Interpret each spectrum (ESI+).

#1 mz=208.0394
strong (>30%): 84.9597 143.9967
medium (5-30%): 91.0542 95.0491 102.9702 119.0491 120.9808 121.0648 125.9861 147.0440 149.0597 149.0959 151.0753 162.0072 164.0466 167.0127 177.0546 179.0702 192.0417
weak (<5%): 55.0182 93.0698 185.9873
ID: Likely calcium adduct ion: CaC7H10N3O2+. Estimated probability 0.50. RT 4.9 min.

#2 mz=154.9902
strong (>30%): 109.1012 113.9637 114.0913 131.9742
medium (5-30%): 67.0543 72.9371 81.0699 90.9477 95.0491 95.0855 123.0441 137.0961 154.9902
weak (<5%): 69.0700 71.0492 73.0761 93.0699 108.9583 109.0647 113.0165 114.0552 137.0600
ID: Likely iron adduct ion: FeC4H7N2O+. A better scan would help confirm this. Estimated probability 0.94. RT 4.9 min.

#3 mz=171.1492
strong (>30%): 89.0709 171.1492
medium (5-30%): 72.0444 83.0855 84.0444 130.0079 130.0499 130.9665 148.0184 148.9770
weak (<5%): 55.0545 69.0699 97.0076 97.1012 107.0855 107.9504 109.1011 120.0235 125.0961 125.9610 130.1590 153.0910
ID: [M+H]+ of C9H18N2O; a weak lead is 3-Cyclohexyl-1,1-dimethylurea, CN(C)C(=O)NC1CCCCC1 or something close to it. Estimated probability 0.56. RT 4.8 min.
Peak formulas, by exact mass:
m/z 171.1492 C9H19N2O+ (precursor)
m/z 125.0961 C8H13O+ (CH6N2 lost)
m/z 107.0855 C8H11+ (CH8N2O lost)
m/z 97.1012 C7H13+ (C2H6N2O lost)
m/z 89.0709 C3H9N2O+ (C6H10 lost)
m/z 84.0444 C4H6NO+ (C5H13N lost)
m/z 83.0855 C6H11+ (C3H8N2O lost)
m/z 72.0444 C3H6NO+ (C6H13N lost)
m/z 69.0699 C5H9+ (C4H10N2O lost)
m/z 55.0545 C4H7+ (C5H12N2O lost)
Possible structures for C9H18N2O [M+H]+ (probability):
3-Cyclohexyl-1,1-dimethylurea, CN(C)C(=O)NC1CCCCC1: 0.48
other: 0.52

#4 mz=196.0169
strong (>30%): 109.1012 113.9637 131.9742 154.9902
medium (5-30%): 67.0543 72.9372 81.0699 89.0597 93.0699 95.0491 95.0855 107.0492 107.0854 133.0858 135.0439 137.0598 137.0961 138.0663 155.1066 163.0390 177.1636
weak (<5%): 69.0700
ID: Likely iron adduct ion: FeC6H10N3O+. A better scan would help confirm this. Estimated probability 0.72. RT 4.8 min.

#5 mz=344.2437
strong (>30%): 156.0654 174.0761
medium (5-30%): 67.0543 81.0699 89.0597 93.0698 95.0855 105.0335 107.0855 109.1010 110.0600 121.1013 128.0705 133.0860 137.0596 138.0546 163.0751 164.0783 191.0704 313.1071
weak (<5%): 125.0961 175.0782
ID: Ion C18H34NO5+, likely [M+H]+ of C18H33NO5; structure open. Estimated probability 0.76. RT 4.8 min.
Peak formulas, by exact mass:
m/z 174.0761 C7H12NO4+ (C11H22O lost)
m/z 163.0751 C10H11O2+ (C8H23NO3 lost)
m/z 156.0654 C7H10NO3+ (C11H24O2 lost)
m/z 138.0546 C7H8NO2+
m/z 137.0596 C8H9O2+
m/z 128.0705 C6H10NO2+
m/z 125.0961 C8H13O+
m/z 121.1013 C9H13+
m/z 110.0600 C6H8NO+
m/z 109.1010 C8H13+
m/z 107.0855 C8H11+
m/z 105.0335 C7H5O+
m/z 95.0855 C7H11+
m/z 93.0698 C7H9+
m/z 81.0699 C6H9+
m/z 67.0543 C5H7+

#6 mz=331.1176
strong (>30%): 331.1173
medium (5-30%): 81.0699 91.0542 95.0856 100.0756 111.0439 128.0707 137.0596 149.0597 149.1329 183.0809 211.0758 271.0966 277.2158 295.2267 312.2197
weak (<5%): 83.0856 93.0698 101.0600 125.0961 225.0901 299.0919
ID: Ion C18H19O6+, likely [M+H]+ of C18H18O6; structure open. A better scan would help confirm this. Estimated probability 0.76. RT 4.9 min.
Peak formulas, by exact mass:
m/z 331.1173 C18H19O6+ (precursor)
m/z 299.0919 C17H15O5+ (CH4O lost)
m/z 271.0966 C16H15O4+ (C2H4O2 lost)
m/z 225.0901 C15H13O2+ (C3H6O4 lost)
m/z 211.0758 C14H11O2+ (C4H8O4 lost)
m/z 183.0809 C13H11O+ (C5H8O5 lost)
m/z 149.0597 C9H9O2+ (C9H10O4 lost)
m/z 137.0596 C8H9O2+ (C10H10O4 lost)
m/z 125.0961 C8H13O+
m/z 111.0439 C6H7O2+
m/z 101.0600 C5H9O2+
m/z 95.0856 C7H11+
m/z 93.0698 C7H9+
m/z 91.0542 C7H7+
m/z 83.0856 C6H11+
m/z 81.0699 C6H9+
Possible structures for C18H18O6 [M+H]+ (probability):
COc1cc(C(C=O)=Cc2cc(OC)c(O)c(OC)c2)ccc1O (in silico): 0.07
Dehydrodiveratraldehyde, COc1cc(C=O)cc(-c2cc(C=O)cc(OC)c2OC)c1OC: 0.03
other: 0.90

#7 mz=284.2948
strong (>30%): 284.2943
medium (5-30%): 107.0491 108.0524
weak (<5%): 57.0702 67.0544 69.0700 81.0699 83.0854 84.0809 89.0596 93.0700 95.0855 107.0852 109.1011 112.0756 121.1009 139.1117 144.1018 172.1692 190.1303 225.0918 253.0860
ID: Ion formula probably C18H38NO+. RT 4.8 min.

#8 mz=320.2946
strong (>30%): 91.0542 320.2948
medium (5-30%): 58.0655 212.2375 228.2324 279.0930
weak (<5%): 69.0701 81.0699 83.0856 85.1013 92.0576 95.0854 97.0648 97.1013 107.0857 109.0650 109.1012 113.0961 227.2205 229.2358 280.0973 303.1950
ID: Ion C21H38NO+, likely [M]+ of C21H38NO; structure open. Estimated probability 0.88. RT 5.0 min.
Peak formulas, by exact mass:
m/z 320.2948 C21H38NO+ (precursor)
m/z 228.2324 C14H30NO+ (C7H8 lost)
m/z 212.2375 C14H30N+ (C7H8O lost)
m/z 113.0961 C7H13O+
m/z 109.1012 C8H13+
m/z 109.0650 C7H9O+
m/z 107.0857 C8H11+
m/z 97.1013 C7H13+
m/z 97.0648 C6H9O+
m/z 95.0854 C7H11+
m/z 91.0542 C7H7+
m/z 83.0856 C6H11+
m/z 81.0699 C6H9+
m/z 69.0701 C5H9+
m/z 58.0655 C3H8N+
Possible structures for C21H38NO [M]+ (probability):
benzyl-(12-hydroxydodecyl)-dimethylazanium, C[N+](C)(CCCCCCCCCCCCO)Cc1ccccc1: 0.30
benzyl-(2-hydroxydodecyl)-dimethylazanium, CCCCCCCCCCC(O)C[N+](C)(C)Cc1ccccc1: 0.12
benzyl-(11-hydroxydodecyl)-dimethylazanium, CC(O)CCCCCCCCCC[N+](C)(C)Cc1ccccc1: 0.10
other: 0.48

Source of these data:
MS platform: Q Exactive
Preparation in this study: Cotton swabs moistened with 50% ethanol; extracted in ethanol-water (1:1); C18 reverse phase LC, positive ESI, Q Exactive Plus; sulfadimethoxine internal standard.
Run type: pooled QC
Method: C18 positive ESI Q Exactive Plus
Data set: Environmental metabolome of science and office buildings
Keywords: built environment
Repository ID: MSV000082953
